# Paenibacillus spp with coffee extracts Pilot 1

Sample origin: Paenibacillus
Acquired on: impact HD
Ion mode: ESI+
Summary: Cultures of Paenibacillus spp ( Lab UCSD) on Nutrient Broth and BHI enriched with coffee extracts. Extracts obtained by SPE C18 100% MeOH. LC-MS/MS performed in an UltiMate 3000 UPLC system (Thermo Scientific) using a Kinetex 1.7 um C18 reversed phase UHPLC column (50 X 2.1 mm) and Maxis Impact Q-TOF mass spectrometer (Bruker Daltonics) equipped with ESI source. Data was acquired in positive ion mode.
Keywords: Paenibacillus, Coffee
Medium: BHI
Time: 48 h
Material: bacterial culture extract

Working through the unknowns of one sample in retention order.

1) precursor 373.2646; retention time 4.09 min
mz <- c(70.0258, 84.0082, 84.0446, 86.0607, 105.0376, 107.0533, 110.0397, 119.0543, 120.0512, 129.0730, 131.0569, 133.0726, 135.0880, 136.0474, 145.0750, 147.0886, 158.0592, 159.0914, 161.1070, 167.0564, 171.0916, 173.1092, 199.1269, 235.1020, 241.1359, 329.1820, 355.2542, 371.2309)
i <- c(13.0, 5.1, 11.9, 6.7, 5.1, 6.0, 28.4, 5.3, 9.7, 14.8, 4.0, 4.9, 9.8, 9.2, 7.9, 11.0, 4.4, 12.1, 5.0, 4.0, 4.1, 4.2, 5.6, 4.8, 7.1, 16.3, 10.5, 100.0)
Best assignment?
Mass differences fit H2O to 355.2542. Fragments with one fitting formula: 159.0914 C10H11N2+, 86.0607 C4H8NO+, 84.0446 C4H6NO+, 84.0082 C3H2NO2+. Formula: undetermined. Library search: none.

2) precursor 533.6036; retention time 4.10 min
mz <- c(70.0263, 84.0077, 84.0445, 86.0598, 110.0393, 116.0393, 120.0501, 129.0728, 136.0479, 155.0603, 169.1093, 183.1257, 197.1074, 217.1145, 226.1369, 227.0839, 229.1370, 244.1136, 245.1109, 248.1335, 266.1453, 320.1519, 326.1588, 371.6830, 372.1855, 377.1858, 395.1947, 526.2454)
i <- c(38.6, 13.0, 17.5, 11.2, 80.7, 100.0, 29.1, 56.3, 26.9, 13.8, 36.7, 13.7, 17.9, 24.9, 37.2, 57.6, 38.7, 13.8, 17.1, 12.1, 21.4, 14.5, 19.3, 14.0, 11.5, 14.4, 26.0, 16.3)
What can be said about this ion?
Fragments with one fitting formula: 86.0598 C4H8NO+, 84.0445 C4H6NO+, 84.0077 C3H2NO2+. Commonly read as 84.0445 (glutamate or glutamine fragment), though other structures fit. Formula: undetermined. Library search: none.

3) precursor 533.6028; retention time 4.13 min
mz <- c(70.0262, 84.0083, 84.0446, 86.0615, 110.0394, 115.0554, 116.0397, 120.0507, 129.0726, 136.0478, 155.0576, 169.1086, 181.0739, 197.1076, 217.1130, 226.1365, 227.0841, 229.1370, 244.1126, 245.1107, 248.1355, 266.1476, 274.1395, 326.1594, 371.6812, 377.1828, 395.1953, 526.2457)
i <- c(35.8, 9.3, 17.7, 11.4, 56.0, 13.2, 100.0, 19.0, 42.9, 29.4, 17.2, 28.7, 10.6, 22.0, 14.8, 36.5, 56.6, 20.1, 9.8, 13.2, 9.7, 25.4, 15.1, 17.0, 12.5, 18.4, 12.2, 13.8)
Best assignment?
Fragments with one fitting formula: 84.0446 C4H6NO+, 84.0083 C3H2NO2+. Commonly read as 84.0446 (glutamate or glutamine fragment), though other structures fit. Formula: undetermined. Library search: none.

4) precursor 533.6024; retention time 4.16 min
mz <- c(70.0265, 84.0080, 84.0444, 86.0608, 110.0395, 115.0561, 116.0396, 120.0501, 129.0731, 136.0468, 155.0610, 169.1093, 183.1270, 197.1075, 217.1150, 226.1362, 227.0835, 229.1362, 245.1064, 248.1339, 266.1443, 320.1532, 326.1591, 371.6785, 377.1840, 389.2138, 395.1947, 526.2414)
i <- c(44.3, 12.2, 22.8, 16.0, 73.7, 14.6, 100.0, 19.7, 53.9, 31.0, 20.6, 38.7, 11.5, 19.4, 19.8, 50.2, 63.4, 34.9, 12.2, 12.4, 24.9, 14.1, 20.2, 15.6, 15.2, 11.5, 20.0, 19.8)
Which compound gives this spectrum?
Fragments with one fitting formula: 86.0608 C4H8NO+, 84.0444 C4H6NO+, 84.0080 C3H2NO2+. Commonly read as 84.0444 (glutamate or glutamine fragment), though other structures fit. Formula: undetermined. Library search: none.

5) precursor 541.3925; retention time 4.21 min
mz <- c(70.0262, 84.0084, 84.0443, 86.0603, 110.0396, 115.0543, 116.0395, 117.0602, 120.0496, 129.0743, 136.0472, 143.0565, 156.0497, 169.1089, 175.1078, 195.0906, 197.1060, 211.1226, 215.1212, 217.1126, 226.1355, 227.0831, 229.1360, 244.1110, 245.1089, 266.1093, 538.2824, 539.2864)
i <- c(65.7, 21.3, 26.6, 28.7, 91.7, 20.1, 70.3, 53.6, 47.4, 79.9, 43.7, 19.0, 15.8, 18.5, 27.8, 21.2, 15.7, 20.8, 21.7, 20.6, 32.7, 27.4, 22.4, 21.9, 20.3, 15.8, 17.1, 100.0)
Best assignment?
Fragments with one fitting formula: 115.0543 C9H7+, 86.0603 C4H8NO+, 84.0443 C4H6NO+, 84.0084 C3H2NO2+. Commonly read as 84.0443 (glutamate or glutamine fragment), though other structures fit. Formula: undetermined. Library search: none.

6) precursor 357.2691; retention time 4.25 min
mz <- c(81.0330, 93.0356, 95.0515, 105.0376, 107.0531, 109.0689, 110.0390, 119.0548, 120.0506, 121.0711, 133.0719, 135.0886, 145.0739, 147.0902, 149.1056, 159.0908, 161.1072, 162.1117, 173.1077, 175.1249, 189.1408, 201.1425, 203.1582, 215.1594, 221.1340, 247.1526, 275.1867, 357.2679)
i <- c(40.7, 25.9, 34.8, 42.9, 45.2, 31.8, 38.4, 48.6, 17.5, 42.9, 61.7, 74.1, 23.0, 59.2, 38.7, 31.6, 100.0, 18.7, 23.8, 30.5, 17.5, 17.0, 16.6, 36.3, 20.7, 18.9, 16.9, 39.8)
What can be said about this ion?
Formula: undetermined. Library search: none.

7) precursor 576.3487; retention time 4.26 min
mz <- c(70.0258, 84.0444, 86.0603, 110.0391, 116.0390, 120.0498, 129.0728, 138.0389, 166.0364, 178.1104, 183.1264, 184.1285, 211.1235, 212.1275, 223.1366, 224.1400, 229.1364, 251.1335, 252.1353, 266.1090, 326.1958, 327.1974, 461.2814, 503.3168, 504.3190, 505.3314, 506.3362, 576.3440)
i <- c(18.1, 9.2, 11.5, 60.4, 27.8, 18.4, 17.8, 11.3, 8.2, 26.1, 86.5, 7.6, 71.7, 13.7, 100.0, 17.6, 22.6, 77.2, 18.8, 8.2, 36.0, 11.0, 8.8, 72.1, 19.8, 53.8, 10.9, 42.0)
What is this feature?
Fragments with one fitting formula: 86.0603 C4H8NO+, 84.0444 C4H6NO+. Formula: undetermined. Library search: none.

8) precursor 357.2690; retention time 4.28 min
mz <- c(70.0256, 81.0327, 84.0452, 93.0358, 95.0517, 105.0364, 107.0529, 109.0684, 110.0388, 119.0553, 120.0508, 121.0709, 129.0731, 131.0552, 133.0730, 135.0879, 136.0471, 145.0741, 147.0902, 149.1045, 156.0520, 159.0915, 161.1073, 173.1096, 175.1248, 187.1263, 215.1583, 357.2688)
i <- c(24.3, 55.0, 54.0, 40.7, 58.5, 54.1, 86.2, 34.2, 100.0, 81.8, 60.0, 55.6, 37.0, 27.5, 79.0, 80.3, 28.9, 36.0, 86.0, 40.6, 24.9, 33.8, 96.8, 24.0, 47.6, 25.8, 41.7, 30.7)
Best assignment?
Fragments with one fitting formula: 84.0452 C4H6NO+. Commonly read as 84.0452 (glutamate or glutamine fragment), though other structures fit. Ranked ion formulas (unconfirmed): C18H37N4OS+ (45% of fragment height). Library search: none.

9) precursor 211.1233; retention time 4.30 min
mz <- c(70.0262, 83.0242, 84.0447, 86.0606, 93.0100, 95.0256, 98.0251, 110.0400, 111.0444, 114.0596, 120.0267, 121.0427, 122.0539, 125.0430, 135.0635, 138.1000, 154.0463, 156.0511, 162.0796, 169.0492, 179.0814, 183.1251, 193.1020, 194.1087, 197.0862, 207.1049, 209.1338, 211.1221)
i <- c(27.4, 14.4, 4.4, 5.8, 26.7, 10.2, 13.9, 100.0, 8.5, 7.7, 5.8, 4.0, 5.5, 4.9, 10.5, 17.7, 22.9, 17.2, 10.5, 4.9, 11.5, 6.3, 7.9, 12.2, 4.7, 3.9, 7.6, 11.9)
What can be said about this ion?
Formula: undetermined. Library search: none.

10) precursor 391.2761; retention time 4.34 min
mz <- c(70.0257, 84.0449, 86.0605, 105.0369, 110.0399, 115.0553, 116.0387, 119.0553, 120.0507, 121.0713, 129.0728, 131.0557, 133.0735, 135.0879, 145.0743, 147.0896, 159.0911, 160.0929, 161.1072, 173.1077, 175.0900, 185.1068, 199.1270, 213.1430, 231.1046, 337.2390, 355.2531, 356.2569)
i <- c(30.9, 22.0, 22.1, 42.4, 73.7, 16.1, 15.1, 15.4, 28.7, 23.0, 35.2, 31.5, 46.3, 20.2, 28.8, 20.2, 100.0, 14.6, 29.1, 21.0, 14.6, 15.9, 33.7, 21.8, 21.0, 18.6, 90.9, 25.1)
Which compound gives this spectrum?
Mass differences fit 2 H2O to 355.2531. Fragments with one fitting formula: 173.1077 C11H13N2+, 161.1072 C10H13N2+, 159.0911 C10H11N2+, 86.0605 C4H8NO+, 84.0449 C4H6NO+. Commonly read as 159.0911 (tryptophan immonium), 84.0449 (glutamate or glutamine fragment), though other structures fit. Formula: undetermined. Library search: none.

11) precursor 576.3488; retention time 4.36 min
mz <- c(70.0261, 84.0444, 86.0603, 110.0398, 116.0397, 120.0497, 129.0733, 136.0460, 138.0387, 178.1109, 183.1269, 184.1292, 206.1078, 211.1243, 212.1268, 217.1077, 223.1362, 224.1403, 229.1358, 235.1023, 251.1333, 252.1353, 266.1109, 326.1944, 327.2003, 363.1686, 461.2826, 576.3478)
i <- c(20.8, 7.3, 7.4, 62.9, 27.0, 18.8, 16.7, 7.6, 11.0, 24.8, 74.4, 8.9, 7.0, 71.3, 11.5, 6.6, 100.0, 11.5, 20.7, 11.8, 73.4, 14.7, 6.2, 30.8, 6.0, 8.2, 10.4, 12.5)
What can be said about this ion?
Fragments with one fitting formula: 86.0603 C4H8NO+, 84.0444 C4H6NO+. Formula: undetermined. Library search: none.

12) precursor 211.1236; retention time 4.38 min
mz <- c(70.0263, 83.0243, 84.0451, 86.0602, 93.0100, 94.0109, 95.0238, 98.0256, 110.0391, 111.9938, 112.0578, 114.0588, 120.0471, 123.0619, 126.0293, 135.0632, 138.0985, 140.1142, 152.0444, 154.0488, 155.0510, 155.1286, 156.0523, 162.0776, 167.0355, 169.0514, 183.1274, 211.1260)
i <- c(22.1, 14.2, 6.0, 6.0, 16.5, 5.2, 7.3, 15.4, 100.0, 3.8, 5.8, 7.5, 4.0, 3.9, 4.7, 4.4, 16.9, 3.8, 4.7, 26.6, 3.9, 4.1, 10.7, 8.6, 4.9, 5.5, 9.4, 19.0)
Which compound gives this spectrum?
Formula: undetermined. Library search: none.

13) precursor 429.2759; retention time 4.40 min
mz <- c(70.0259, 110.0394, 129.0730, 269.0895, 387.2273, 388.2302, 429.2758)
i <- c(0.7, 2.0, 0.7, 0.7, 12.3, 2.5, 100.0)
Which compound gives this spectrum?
Best ion formula, uncertain: C25H37N2O4+.
Peak formulas, by exact mass: 429.2758: C25H37N2O4+ precursor | 387.2273: C22H31N2O4+ loss of C3H6

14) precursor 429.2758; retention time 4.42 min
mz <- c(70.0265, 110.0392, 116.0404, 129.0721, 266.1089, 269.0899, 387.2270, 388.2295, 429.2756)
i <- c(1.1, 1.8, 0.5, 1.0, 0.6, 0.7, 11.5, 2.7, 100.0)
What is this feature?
Best ion formula, uncertain: C25H37N2O4+.
Peak formulas, by exact mass: 429.2756: C25H37N2O4+ precursor | 387.2270: C22H31N2O4+ loss of C3H6

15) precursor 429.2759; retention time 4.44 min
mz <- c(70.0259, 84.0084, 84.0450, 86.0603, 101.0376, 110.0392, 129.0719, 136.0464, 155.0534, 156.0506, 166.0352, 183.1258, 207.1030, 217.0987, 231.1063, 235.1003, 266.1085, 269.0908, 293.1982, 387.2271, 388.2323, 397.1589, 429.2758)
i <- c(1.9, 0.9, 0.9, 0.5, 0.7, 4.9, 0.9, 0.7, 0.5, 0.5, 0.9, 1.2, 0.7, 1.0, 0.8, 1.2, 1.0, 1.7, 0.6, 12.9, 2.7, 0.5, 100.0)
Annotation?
Mass differences fit C3H6 to 387.2271. Fragments with one fitting formula: 84.0450 C4H6NO+, 84.0084 C3H2NO2+. Formula: undetermined. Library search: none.
